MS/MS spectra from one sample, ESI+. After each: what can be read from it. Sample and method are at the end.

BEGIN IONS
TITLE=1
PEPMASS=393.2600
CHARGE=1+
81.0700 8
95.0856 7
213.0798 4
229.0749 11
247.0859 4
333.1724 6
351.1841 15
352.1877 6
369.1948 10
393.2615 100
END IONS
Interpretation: Best ion formula, uncertain: C21H38NaO5+. A better scan would help confirm this. Elutes at 4.9 min.

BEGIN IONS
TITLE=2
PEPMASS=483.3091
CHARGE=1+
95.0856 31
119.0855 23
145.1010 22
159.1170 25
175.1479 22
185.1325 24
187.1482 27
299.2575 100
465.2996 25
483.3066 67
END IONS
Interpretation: Best ion formula, uncertain: C30H43O5+. This ion alone may not settle the call. (p = 0.77). Elutes at 4.9 min.
Annotated peaks: 95.0856 C7H11+; 119.0855 C9H11+; 145.1010 C11H13+; 159.1170 C12H15+; 175.1479 C13H19+; 185.1325 C14H17+; 187.1482 C14H19+; 299.2575 C18H35O3+; 465.2996 C30H41O4+ (H2O lost); 483.3066 C30H43O5+ precursor

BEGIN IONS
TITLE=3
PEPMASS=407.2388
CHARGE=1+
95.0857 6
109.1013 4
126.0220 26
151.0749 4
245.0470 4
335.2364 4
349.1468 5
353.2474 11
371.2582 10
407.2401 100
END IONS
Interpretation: Composition C21H36NaO6+; not identified further. A better scan would help confirm this. Elutes at 4.9 min.

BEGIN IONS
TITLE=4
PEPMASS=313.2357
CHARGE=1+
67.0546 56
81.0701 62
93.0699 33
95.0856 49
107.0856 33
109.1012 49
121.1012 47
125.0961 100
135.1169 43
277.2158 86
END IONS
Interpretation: A weak lead: FA 18:2;O2, C18H32O4, [M+H]+. (p = 0.85). Elutes at 4.9 min.
Annotated peaks: 67.0546 C5H7+; 81.0701 C6H9+; 93.0699 C7H9+; 95.0856 C7H11+; 107.0856 C8H11+; 109.1012 C8H13+; 125.0961 C8H13O+; 135.1169 C10H15+; 277.2158 C18H29O2+ (2 H2O lost)

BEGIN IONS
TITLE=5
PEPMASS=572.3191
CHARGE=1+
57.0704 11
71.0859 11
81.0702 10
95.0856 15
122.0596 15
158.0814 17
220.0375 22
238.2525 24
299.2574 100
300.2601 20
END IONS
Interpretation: Small ions: 95.0856 C7H11+, 81.0702 C6H9+, 71.0859 C5H11+, 57.0704 C4H9+. Formula candidates: C32H46NO8+ 0.13. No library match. Elutes at 4.9 min.

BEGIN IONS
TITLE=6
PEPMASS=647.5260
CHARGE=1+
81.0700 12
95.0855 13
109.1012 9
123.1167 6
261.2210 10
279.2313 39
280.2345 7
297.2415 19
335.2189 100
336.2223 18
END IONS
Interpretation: Best ion formula, uncertain: C40H71O6+. Elutes at 4.9 min.

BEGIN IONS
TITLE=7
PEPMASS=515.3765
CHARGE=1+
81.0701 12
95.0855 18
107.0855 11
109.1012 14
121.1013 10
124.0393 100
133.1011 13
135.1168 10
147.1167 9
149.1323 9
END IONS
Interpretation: Composition C32H51O5+; not identified further. Much of the strong signal is not assigned to this ion. Elutes at 4.9 min.

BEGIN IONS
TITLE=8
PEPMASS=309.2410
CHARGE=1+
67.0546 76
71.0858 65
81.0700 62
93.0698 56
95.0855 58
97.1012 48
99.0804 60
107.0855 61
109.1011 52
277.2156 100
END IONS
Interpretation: A weak lead: FA 18:3;O methyl ester, C19H32O3, [M+H]+. (p = 0.62). Elutes at 4.9 min.
Annotated peaks: 67.0546 C5H7+; 71.0858 C5H11+; 81.0700 C6H9+; 93.0698 C7H9+; 95.0855 C7H11+; 97.1012 C7H13+; 99.0804 C6H11O+; 107.0855 C8H11+; 109.1011 C8H13+; 277.2156 C18H29O2+ (CH4O lost)

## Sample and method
Sample origin: Mus musculus
Mass spectrometer: Q Exactive
Preparation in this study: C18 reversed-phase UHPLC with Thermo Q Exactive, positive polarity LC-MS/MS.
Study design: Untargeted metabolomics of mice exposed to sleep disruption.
Treatment: sleep disruption (group not specified)
Strain: C57BL/6N
Method: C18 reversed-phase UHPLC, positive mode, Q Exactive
Data set: ONR MouseStudy
MassIVE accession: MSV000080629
